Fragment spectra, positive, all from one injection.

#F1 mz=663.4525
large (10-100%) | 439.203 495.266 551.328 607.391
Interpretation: Fragments: 551.328 C34H48O4P+, 495.266 C30H40O4P+. [M+H]+ of C42H63O4P, probably Tris(2,4-di-tert-butylphenyl)phosphate, CC(C)(C)c1ccc(OP(=O)(Oc2ccc(C(C)(C)C)cc2C(C)(C)C)Oc2ccc(C(C)(C)C)cc2C(C)(C)C)c(C(C)(C)C)c1. Class: Organic phosphoric acids and derivatives. (p = 0.80). It comes off at 4684 s.
Candidates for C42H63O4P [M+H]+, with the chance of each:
- Tris(2,4-di-tert-butylphenyl)phosphate, CC(C)(C)c1ccc(OP(=O)(Oc2ccc(C(C)(C)C)cc2C(C)(C)C)Oc2ccc(C(C)(C)C)cc2C(C)(C)C)c(C(C)(C)C)c1 0.80
- tris(3,5-ditert-butylphenyl) phosphate, CC(C)(C)c1cc(OP(=O)(Oc2cc(C(C)(C)C)cc(C(C)(C)C)c2)Oc2cc(C(C)(C)C)cc(C(C)(C)C)c2)cc(C(C)(C)C)c1 0.04
- something else 0.16

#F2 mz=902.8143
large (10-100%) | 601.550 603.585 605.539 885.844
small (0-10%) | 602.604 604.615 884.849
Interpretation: The ion is C57H108NO6+. This scan alone may not settle the call. It comes off at 4650 s.

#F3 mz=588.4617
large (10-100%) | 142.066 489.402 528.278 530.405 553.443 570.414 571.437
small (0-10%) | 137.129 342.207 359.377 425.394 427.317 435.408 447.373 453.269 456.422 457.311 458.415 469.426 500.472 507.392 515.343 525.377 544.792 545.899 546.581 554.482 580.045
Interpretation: Main product ions: 571.437 C36H59O5+, 469.426 C29H57O4+, 456.422 C31H54NO+, 142.066 C10H8N+. Best ion formula, uncertain: C36H62NO5+. It comes off at 4640 s.

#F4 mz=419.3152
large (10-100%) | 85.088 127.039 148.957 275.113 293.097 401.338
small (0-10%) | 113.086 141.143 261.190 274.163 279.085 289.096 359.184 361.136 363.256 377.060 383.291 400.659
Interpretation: The ion is C26H43O4+. This scan alone may not settle the call. Some main peaks are unassigned, so the spectrum may be mixed. It comes off at 4646 s.

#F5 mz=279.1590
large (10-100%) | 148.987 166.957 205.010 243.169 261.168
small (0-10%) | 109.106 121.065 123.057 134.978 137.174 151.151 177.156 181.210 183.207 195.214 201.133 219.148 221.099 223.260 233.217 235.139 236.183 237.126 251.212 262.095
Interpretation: The ion is C16H23O4+. This scan alone may not settle the call. Some main peaks are unassigned, so the spectrum may be mixed. It comes off at 4655 s.

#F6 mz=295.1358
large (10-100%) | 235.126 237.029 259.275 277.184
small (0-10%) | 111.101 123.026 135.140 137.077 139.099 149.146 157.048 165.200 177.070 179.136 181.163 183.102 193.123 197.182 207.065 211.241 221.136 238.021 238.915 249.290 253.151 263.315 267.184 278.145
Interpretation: Reads as siloxane background ion. This scan alone may not settle the call. (p = 0.93). It comes off at 4645 s.

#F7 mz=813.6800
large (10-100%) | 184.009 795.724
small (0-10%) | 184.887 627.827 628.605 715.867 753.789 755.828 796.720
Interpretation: Best ion formula, uncertain: C47H94N2O6P+. This scan alone may not settle the call. Some main peaks are unassigned, so the spectrum may be mixed. It comes off at 4658 s.

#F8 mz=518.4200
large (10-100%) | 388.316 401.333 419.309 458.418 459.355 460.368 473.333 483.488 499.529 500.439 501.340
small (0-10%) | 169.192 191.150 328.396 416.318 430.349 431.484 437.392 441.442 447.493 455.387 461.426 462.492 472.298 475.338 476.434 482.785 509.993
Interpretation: Best ion formula, uncertain: C32H56NO4+. This scan alone may not settle the call. Some main peaks are unassigned, so the spectrum may be mixed. It comes off at 4674 s.

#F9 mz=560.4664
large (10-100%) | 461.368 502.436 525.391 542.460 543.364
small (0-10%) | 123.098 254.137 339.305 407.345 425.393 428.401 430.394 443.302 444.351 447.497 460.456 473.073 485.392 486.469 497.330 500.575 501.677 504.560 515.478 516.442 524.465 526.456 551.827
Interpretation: Best ion formula, uncertain: C35H62NO4+. This scan alone may not settle the call. It comes off at 4634 s.

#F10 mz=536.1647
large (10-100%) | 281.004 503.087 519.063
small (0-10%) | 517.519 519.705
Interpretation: Reads as siloxane background ion. This scan alone may not settle the call. (p = 0.93). It comes off at 4651 s.

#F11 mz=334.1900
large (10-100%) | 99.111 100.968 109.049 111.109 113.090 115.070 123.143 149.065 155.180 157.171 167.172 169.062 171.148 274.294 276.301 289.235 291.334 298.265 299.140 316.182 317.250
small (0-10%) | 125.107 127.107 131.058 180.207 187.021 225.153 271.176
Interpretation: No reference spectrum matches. No formula scored well. Fragments with one fitting formula: 157.171 C9H21N2+, 155.180 C11H23+, 125.107 C7H13N2+. It comes off at 4678 s.

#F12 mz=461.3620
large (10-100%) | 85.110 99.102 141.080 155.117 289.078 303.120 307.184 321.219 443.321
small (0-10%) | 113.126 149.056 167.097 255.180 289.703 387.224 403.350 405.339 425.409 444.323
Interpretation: The ion is C29H49O4+. This scan alone may not settle the call. Some main peaks are unassigned, so the spectrum may be mixed. It comes off at 4643 s.

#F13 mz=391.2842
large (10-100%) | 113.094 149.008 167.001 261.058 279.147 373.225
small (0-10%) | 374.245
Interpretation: Best ion formula, uncertain: C24H39O4+. This scan alone may not settle the call. Some main peaks are unassigned, so the spectrum may be mixed. It comes off at 4612 s.

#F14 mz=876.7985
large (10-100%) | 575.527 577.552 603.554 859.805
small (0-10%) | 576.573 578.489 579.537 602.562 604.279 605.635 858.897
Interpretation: Best ion formula, uncertain: C55H106NO6+. It comes off at 4660 s.

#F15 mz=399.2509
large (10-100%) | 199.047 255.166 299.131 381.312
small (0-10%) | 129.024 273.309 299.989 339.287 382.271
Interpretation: The ion is C18H40O7P+. This scan alone may not settle the call. Some main peaks are unassigned, so the spectrum may be mixed. It comes off at 4641 s.

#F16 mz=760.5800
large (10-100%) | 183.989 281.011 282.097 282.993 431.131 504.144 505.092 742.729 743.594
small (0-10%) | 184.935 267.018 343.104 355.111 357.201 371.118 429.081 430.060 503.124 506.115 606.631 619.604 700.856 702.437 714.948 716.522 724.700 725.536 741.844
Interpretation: Best ion formula, uncertain: C42H83NO8P+. This scan alone may not settle the call. It comes off at 4690 s.

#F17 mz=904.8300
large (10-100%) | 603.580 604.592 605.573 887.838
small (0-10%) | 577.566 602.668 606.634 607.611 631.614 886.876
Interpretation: The ion is C57H110NO6+. This scan alone may not settle the call. It comes off at 4614 s.

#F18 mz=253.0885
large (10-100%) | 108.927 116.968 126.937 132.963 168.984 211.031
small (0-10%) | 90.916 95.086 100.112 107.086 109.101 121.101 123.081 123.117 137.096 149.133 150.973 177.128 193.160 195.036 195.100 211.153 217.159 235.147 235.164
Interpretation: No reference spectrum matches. No formula scored well. Fragments with one fitting formula: 109.101 C8H13+, 95.086 C7H11+. It comes off at 4669 s.

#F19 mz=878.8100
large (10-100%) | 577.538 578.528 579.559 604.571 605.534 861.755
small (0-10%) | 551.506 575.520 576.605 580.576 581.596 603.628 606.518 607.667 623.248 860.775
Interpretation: Best ion formula, uncertain: C55H106NO6+. What was isolated is the M+2 isotope of that ion. It comes off at 4607 s.

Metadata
Species: Mus musculus
MS platform: LTQ Orbitrap Velos
Material: lung
Time: 1 days
Method: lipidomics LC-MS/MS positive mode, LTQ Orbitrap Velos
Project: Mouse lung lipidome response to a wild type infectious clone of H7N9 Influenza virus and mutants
Tags: omics, lipidomics, H7N9
